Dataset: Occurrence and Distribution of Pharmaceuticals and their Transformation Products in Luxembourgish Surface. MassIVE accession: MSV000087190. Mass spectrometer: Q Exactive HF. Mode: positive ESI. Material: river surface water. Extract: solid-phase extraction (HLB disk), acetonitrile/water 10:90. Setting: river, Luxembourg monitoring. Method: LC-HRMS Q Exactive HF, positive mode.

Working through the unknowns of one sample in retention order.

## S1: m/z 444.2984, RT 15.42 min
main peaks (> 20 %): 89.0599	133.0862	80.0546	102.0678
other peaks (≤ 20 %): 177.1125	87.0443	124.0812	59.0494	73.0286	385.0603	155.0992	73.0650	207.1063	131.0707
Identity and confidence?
Fragments with one fitting formula: 133.0862 C6H13O3+, 89.0599 C4H9O2+, 87.0443 C4H7O2+, 73.0286 C3H5O2+, 59.0494 C3H7O+. Often a marker: 133.0862 (polyethylene glycol unit), 89.0599 (polyethylene glycol unit); isomers are possible.

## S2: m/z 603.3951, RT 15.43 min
main peaks (> 20 %): 89.0599 [C4H9O2+]	133.0861 [C6H13O3+]	87.0443 [C4H7O2+]
other peaks (≤ 20 %): 59.0494 [C3H7O+]	131.0706 [C6H11O3+]	177.1124	117.0912	73.0649
What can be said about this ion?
[M+H]+ of C28H58O13; a weak lead is OCCOCCOCCOCCOCCOCCCCOCCCCOCCOCCOCCOCCOCCO or something close to it. Class: Organooxygen compounds.

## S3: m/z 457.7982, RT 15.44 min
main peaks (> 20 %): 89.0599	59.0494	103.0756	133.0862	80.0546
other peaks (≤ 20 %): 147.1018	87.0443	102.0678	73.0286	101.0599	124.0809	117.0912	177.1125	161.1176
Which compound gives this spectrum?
Fragments with one fitting formula: 161.1176 C8H17O3+, 133.0862 C6H13O3+, 117.0912 C6H13O2+, 103.0756 C5H11O2+, 101.0599 C5H9O2+, 89.0599 C4H9O2+, 87.0443 C4H7O2+, 73.0286 C3H5O2+, 59.0494 C3H7O+. Often a marker: 133.0862 (polyethylene glycol unit), 89.0599 (polyethylene glycol unit); isomers are possible.

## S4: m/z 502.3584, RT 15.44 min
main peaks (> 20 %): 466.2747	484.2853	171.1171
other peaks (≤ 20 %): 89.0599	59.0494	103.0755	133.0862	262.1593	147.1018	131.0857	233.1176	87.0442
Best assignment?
Composition C23H52NO10+; not identified further. This scan alone may not settle the call. Some main peaks are unassigned, so the spectrum may be mixed.

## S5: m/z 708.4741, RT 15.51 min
main peaks (> 20 %): 89.0599 [C4H9O2+]	133.0861 [C6H13O3+]
other peaks (≤ 20 %): 87.0443 [C4H7O2+]	59.0494 [C3H7O+]	177.1124 [C8H17O4+]	103.0755 [C5H11O2+]	131.0706 [C6H11O3+]	147.1018	117.0913	101.0599	129.0912	73.0649
Which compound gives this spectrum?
Ion C32H70NO15+, likely [M+NH4]+ of C32H66O15; structure open.

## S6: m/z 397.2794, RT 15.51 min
main peaks (> 20 %): 89.0599 [C4H9O2+]	59.0494 [C3H7O+]
other peaks (≤ 20 %): 147.1018 [C7H15O3+]	103.0756 [C5H11O2+]	87.0444 [C4H7O2+]	117.0912 [C6H13O2+]	57.0338	101.0599
Best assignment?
Ion C19H41O8+, likely [M+H]+ of C19H40O8; structure open. Class: Organooxygen compounds.

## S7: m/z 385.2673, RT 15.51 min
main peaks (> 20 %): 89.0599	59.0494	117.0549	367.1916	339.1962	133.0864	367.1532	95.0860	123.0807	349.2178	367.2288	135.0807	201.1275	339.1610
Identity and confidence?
Fragments with one fitting formula: 135.0807 C9H11O+, 133.0864 C6H13O3+, 123.0807 C8H11O+, 117.0549 C5H9O3+, 95.0860 C7H11+, 89.0599 C4H9O2+, 59.0494 C3H7O+. Often a marker: 133.0864 (polyethylene glycol unit), 89.0599 (polyethylene glycol unit); isomers are possible.

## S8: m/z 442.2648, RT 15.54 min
main peaks (> 20 %): 131.0705 [C6H11O3+]	59.0494 [C3H7O+]	87.0442 [C4H7O2+]	89.0599 [C4H9O2+]	103.0756 [C5H11O2+]
other peaks (≤ 20 %): 117.0548 [C5H9O3+]	103.0391 [C4H7O3+]	133.0861 [C6H13O3+]	101.0599 [C5H9O2+]	175.0966 [C8H15O4+]	117.0911 [C6H13O2+]	129.0912 [C7H13O2+]	127.0756 [C7H11O2+]	73.0285 [C3H5O2+]
Which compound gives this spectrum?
Ion C19H40NO10+, likely [M+NH4]+ of C19H36O10; structure open.

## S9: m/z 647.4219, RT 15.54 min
main peaks (> 20 %): 89.0598 [C4H9O2+]	133.0861 [C6H13O3+]	87.0442 [C4H7O2+]
other peaks (≤ 20 %): 59.0494 [C3H7O+]	131.0706 [C6H11O3+]	117.0912	177.1123	73.0649
What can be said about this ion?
Ion formula probably C30H63O14+.

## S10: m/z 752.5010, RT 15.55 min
main peaks (> 20 %): 89.0599 [C4H9O2+]	133.0861 [C6H13O3+]
other peaks (≤ 20 %): 87.0443 [C4H7O2+]	59.0494 [C3H7O+]	103.0756 [C5H11O2+]	177.1125 [C8H17O4+]	147.1018 [C7H15O3+]	101.0600	131.0705	73.0285	129.0913	85.0649	73.0649
Annotation?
Ion C34H74NO16+, likely [M+NH4]+ of C34H70O16; structure open.

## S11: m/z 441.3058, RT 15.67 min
main peaks (> 20 %): 133.0861 [C6H13O3+]	89.0599 [C4H9O2+]	59.0494 [C3H7O+]
other peaks (≤ 20 %): 103.0755 [C5H11O2+]	87.0442 [C4H7O2+]	117.0912	147.1018	191.1280	57.0337
Which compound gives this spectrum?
Ion C21H45O9+, likely [M+H]+ of C21H44O9; structure open.

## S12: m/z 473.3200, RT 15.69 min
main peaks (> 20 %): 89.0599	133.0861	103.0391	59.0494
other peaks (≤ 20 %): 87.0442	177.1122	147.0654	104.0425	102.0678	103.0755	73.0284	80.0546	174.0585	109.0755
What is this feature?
Fragments with one fitting formula: 109.0755 C6H9N2+, 103.0755 C5H11O2+, 103.0391 C4H7O3+, 89.0599 C4H9O2+, 87.0442 C4H7O2+, 73.0284 C3H5O2+, 59.0494 C3H7O+. Often a marker: 89.0599 (polyethylene glycol unit); isomers are possible.

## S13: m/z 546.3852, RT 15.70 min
main peaks (> 20 %): 89.0599 [C4H9O2+]	59.0494 [C3H7O+]	103.0755 [C5H11O2+]	133.0862 [C6H13O3+]	147.1018 [C7H15O3+]
other peaks (≤ 20 %): 87.0442 [C4H7O2+]	101.0599 [C5H9O2+]	191.1280 [C9H19O4+]	73.0285	161.1174	177.1123	129.0912	87.0807	85.0650
What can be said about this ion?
Ion formula probably C25H56NO11+.
Chance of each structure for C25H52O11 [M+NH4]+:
  CCCCOCCOCCOCCOCCOCCOCCOCCOCCOCCOCCOC (0.24)
  none of these (0.76)

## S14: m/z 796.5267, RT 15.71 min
main peaks (> 20 %): 89.0598 [C4H9O2+]	133.0861 [C6H13O3+]	87.0442 [C4H7O2+]
other peaks (≤ 20 %): 59.0494 [C3H7O+]	177.1124 [C8H17O4+]	131.0704 [C6H11O3+]	117.0911 [C6H13O2+]	73.0649	73.0285	129.0912	85.0648
Annotation?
Ion C36H78NO17+, likely [M+NH4]+ of C36H74O17; structure open.

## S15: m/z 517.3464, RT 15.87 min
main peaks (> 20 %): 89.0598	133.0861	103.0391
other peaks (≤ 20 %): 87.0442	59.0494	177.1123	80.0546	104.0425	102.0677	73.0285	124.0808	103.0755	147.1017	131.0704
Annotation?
Fragments with one fitting formula: 133.0861 C6H13O3+, 103.0391 C4H7O3+, 89.0598 C4H9O2+, 87.0442 C4H7O2+, 73.0285 C3H5O2+, 59.0494 C3H7O+. Often a marker: 133.0861 (polyethylene glycol unit), 89.0598 (polyethylene glycol unit); isomers are possible.

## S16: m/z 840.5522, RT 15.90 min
main peaks (> 20 %): 89.0599 [C4H9O2+]	133.0861 [C6H13O3+]	87.0442 [C4H7O2+]
other peaks (≤ 20 %): 59.0494 [C3H7O+]	131.0705 [C6H11O3+]	177.1123 [C8H17O4+]	117.0912 [C6H13O2+]	73.0649	73.0286	85.0649	129.0913	113.0599	175.0967
What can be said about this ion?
Ion formula probably C38H82NO18+.

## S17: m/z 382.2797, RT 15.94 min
main peaks (> 20 %): 85.0650 [C5H9O+]	129.0912 [C7H13O2+]	87.0442 [C4H7O2+]	59.0494 [C3H7O+]	89.0598 [C4H9O2+]	143.1070 [C8H15O2+]	57.0338 [C3H5O+]	87.0806 [C5H11O+]	101.0600 [C5H9O2+]
other peaks (≤ 20 %): 133.0860 [C6H13O3+]	73.0285 [C3H5O2+]	103.0754 [C5H11O2+]	131.0704 [C6H11O3+]	187.1329 [C10H19O3+ (loss of C8H21NO4)]
Identity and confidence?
Ion C18H40NO7+, likely [M+NH4]+ of C18H36O7; structure open.
Chance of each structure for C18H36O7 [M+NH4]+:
  C=CCOCCOCCOCCOCCOCCOCCOC(C)C (0.28)
  C=CCOCCOCCOCCOCCOCCOCCOCCC (in silico) (0.04)
  none of these (0.68)

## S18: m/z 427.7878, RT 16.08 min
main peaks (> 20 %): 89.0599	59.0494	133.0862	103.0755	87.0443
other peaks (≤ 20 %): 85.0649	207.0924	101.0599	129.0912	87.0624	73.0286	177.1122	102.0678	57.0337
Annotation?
Fragments with one fitting formula: 133.0862 C6H13O3+, 103.0755 C5H11O2+, 101.0599 C5H9O2+, 89.0599 C4H9O2+, 87.0443 C4H7O2+, 85.0649 C5H9O+, 73.0286 C3H5O2+, 59.0494 C3H7O+, 57.0337 C3H5O+. Often a marker: 133.0862 (polyethylene glycol unit), 89.0599 (polyethylene glycol unit); isomers are possible.

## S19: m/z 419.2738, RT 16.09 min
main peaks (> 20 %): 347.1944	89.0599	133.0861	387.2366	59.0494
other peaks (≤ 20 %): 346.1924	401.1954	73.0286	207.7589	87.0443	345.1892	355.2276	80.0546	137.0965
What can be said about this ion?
Fragments with one fitting formula: 137.0965 C9H13O+, 89.0599 C4H9O2+, 87.0443 C4H7O2+, 73.0286 C3H5O2+, 59.0494 C3H7O+. Often a marker: 89.0599 (polyethylene glycol unit); isomers are possible.

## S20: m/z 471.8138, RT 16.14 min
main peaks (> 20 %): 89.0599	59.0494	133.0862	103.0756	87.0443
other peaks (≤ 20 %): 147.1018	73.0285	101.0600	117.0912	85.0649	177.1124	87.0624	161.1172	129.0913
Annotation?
Fragments with one fitting formula: 147.1018 C7H15O3+, 133.0862 C6H13O3+, 129.0913 C7H13O2+, 117.0912 C6H13O2+, 103.0756 C5H11O2+, 101.0600 C5H9O2+, 89.0599 C4H9O2+, 87.0443 C4H7O2+, 85.0649 C5H9O+, 73.0285 C3H5O2+, 59.0494 C3H7O+. Often a marker: 133.0862 (polyethylene glycol unit), 89.0599 (polyethylene glycol unit); isomers are possible.

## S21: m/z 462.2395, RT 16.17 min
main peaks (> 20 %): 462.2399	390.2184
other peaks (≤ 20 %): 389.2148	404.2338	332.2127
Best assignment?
Composition C20H38NaO10+; not identified further. What was isolated is the M+1 isotope of that ion.

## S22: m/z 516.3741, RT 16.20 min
main peaks (> 20 %): 59.0494 [C3H7O+]	89.0598 [C4H9O2+]	498.2376	103.0755 [C5H11O2+]
other peaks (≤ 20 %): 147.1018 [C7H15O3+]	133.0861 [C6H13O3+]	101.0599 [C5H9O2+]	87.0442 [C4H7O2+]	117.0910 [C6H13O2+]	161.1174 [C8H17O3+]	57.0338 [C3H5O+]	85.0649 [C5H9O+]	306.1793	73.0286
What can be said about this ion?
Ion formula probably C24H54NO10+. The call may need more than this one scan.

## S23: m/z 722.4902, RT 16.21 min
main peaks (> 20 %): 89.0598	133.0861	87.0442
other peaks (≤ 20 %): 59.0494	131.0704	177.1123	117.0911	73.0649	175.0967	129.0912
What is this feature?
Fragments with one fitting formula: 89.0598 C4H9O2+, 87.0442 C4H7O2+, 59.0494 C3H7O+. Often a marker: 89.0598 (polyethylene glycol unit); isomers are possible.

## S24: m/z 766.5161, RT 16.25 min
main peaks (> 20 %): 89.0599 [C4H9O2+]	133.0861 [C6H13O3+]	87.0442 [C4H7O2+]
other peaks (≤ 20 %): 59.0494 [C3H7O+]	131.0705 [C6H11O3+]	117.0912 [C6H13O2+]	177.1124 [C8H17O4+]	73.0649	175.0969	129.0912	85.0649
Which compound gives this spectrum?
Ion C35H76NO16+, likely [M+NH4]+ of C35H72O16; structure open. Class: Organooxygen compounds.

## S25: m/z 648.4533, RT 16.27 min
main peaks (> 20 %): 89.0599 [C4H9O2+]	59.0494 [C3H7O+]	103.0755 [C5H11O2+]	133.0861 [C6H13O3+]	147.1018 [C7H15O3+]
other peaks (≤ 20 %): 87.0442 [C4H7O2+]	101.0599 [C5H9O2+]	103.0391 [C4H7O3+]	73.0286 [C3H5O2+]	85.0649 [C5H9O+]	87.0806	129.0911	191.1278	117.0913
What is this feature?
Ion C30H66NO13+, likely [M+NH4]+ of C30H62O13; structure open.

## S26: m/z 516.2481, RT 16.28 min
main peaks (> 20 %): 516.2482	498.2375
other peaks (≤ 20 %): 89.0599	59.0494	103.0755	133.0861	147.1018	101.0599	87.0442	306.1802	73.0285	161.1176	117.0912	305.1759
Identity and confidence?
Losses from the precursor: H2O to 498.2375. Fragments with one fitting formula: 133.0861 C6H13O3+, 103.0755 C5H11O2+, 101.0599 C5H9O2+, 89.0599 C4H9O2+, 87.0442 C4H7O2+, 59.0494 C3H7O+. Often a marker: 133.0861 (polyethylene glycol unit), 89.0599 (polyethylene glycol unit); isomers are possible.

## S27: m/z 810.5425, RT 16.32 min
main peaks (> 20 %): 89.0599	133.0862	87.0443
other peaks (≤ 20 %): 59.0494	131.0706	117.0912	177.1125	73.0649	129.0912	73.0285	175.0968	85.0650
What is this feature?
Fragments with one fitting formula: 133.0862 C6H13O3+, 131.0706 C6H11O3+, 117.0912 C6H13O2+, 89.0599 C4H9O2+, 87.0443 C4H7O2+, 59.0494 C3H7O+. Often a marker: 133.0862 (polyethylene glycol unit), 89.0599 (polyethylene glycol unit); isomers are possible.

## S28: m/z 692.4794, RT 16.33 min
main peaks (> 20 %): 89.0599 [C4H9O2+]	59.0494 [C3H7O+]	133.0862 [C6H13O3+]	103.0756 [C5H11O2+]	147.1018 [C7H15O3+]
other peaks (≤ 20 %): 87.0443 [C4H7O2+]	101.0600 [C5H9O2+]	85.0649 [C5H9O+]	129.0911 [C7H13O2+]	103.0392 [C4H7O3+]	191.1282	73.0286	177.1123	87.0807
What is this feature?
Ion formula probably C32H70NO14+.
Chance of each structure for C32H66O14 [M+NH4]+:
  CC(CO)OCC(C)OCC(C)OCC(C)OCC(C)OCC(C)OCCOCCOCCOCCOCCOCCOCCO (in silico) (0.10)
  none of these (0.90)

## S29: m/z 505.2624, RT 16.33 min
main peaks (> 20 %): 505.2624 [precursor]	433.2415 [C19H38NaO9+ (loss of C3H4O2)]
other peaks (≤ 20 %): 447.2569 [C20H40NaO9+ (loss of C2H2O2)]	89.0599 [C4H9O2+]	133.0863 [C6H13O3+]	59.0493	375.2357
What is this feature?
Ion C22H42NaO11+, likely [M+Na]+ of C22H42O11; structure open.
Chance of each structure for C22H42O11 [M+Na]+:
  C=CCOCCOCCOCCOCCOCCOCCOCCOCCOCCC(=O)O (0.46)
  O=C(O)CCOCCOCCOCCOCCOCCOCCOCCOC1CCCCO1 (0.06)
  none of these (0.48)
